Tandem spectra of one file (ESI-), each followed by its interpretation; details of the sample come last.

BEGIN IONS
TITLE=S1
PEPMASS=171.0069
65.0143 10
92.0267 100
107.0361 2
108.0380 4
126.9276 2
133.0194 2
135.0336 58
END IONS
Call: Tentative composition C5H4ClN4O-. Another ion of the same compound would help confirm this. The spectrum may be mixed. Eluted at 2.7 min. Collision energy 30.

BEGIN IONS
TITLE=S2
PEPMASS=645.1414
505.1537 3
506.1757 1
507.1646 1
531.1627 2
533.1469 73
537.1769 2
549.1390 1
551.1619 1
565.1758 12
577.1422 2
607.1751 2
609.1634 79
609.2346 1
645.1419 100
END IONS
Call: Losses from the precursor: HCl to 609.1634, HPO3 to 565.1758. Eluted at 2.8 min. Collision energy 30.

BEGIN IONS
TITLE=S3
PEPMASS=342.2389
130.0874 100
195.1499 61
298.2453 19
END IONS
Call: Tentative composition C17H32N3O4-. (p = 0.56). Eluted at 2.8 min. Collision energy 30.
Structure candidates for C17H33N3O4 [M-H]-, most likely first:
  Leu-Val-Leu, CC(C)CC(N)C(=O)NC(C(=O)NC(CC(C)C)C(=O)O)C(C)C 0.16
  Val-Ile-Ile, CCC(C)C(NC(=O)C(NC(=O)C(N)C(C)C)C(C)CC)C(=O)O 0.05
  Ile-Val-Ile, CCC(C)C(N)C(=O)NC(C(=O)NC(C(=O)O)C(C)CC)C(C)C 0.04
  Ile-Val-Leu, CCC(C)C(N)C(=O)NC(C(=O)NC(CC(C)C)C(=O)O)C(C)C 0.04
  Leu-Val-Ile, CCC(C)C(NC(=O)C(NC(=O)C(N)CC(C)C)C(C)C)C(=O)O 0.03
  none of these 0.68
Peaks:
  130.0874 = C6H12NO2-
  195.1499 = C11H19N2O-

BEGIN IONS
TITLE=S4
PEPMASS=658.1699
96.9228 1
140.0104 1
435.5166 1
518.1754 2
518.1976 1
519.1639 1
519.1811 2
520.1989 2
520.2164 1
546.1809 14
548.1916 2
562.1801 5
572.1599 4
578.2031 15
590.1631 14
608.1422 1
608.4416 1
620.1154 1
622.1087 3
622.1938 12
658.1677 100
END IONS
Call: Losses from the precursor: HCl to 622.1938, HPO3 to 578.2031. Eluted at 2.8 min. Collision energy 30.

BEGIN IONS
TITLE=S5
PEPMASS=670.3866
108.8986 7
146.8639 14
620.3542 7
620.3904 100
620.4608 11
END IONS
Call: Formula candidates: C38H57NO7P- 0.09. The spectrum may be mixed. Eluted at 2.9 min. Collision energy 30.

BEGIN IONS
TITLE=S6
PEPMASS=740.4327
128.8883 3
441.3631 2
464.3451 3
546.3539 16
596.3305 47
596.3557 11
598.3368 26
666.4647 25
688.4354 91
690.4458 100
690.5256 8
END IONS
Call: Tentative composition C40H66ClNO7P-. What was isolated is the M+2 isotope of that ion. Eluted at 2.9 min. Collision energy 30.

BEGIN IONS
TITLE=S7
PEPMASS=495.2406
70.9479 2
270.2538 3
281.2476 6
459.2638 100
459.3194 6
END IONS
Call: Losses from the precursor: HCl to 459.2638. Formula candidates: C29H36ClN2O3- 0.09. Eluted at 2.9 min. Collision energy 30.

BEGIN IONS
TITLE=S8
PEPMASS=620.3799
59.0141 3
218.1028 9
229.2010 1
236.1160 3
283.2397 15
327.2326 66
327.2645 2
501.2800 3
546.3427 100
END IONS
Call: No confident match or formula. Eluted at 2.9 min. Collision energy 30.

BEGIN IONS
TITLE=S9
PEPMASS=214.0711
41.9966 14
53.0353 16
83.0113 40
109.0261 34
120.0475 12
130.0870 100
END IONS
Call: Tentative composition C9H12NO5-. Another ion of the same compound would help confirm this. Some main peaks are unassigned, so the spectrum may be mixed. Eluted at 3.0 min. Collision energy 30.

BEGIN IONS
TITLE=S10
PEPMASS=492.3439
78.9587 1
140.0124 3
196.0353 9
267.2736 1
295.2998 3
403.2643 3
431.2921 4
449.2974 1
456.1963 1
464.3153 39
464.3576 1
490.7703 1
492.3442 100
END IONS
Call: A weak lead: LPE O-20:1, C25H52NO6P, [M-H]-. This scan alone may not settle the call. (p = 0.50). Eluted at 3.0 min. Collision energy 30.
Peaks:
  140.0124 = C2H7NO4P-
  295.2998 = C20H39O-
  431.2921 = C23H44O5P-
  464.3153 = C23H47NO6P-
  492.3442 = C25H51NO6P- precursor

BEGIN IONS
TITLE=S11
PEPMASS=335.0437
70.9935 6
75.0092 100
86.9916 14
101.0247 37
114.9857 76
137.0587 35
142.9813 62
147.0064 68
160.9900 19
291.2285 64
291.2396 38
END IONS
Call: By mass alone: 101.0247 C4H5O3-, 75.0092 C2H3O3-. Eluted at 3.0 min. Collision energy 30.

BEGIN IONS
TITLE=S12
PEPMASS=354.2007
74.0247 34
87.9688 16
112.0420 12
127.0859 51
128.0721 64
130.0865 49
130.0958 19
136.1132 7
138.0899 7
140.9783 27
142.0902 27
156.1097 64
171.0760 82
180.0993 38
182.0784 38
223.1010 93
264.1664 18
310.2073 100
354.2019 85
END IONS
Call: By mass alone: 136.1132 C9H14N-, 128.0721 C6H10NO2-, 74.0247 C2H4NO2-. The spectrum may be mixed. Eluted at 3.0 min. Collision energy 30.

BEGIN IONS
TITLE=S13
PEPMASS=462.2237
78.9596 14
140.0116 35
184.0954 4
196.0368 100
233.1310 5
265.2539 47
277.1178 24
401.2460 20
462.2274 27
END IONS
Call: Formula candidates: C21H37NO8P- 0.26. The spectrum may be mixed. Eluted at 3.1 min. Collision energy 30.

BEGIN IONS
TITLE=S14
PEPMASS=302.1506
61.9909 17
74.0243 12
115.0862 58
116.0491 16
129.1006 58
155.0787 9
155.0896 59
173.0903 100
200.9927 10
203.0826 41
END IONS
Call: Tentative composition C16H20N3O3-. This scan alone may not settle the call. Some main peaks are unassigned, so the spectrum may be mixed. Eluted at 3.1 min. Collision energy 30.

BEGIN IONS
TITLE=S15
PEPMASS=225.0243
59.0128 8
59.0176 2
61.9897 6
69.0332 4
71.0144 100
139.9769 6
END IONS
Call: By mass alone: 71.0144 C3H3O2-. Eluted at 3.1 min. Collision energy 30.

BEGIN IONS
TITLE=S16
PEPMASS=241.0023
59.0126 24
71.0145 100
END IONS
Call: The ion is C6H9O8S-. Another ion of the same compound would help confirm this. (p = 0.95). Eluted at 3.1 min. Collision energy 30.
Peaks:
  71.0145 = C3H3O2-

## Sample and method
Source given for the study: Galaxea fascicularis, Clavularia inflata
Mass spectrometer: ABI Sciex 6600 TripleTOF
Material: whole coral holobiont
Time: 72 h
Treatment: control (27 °C)
Method: HILIC, negative mode
This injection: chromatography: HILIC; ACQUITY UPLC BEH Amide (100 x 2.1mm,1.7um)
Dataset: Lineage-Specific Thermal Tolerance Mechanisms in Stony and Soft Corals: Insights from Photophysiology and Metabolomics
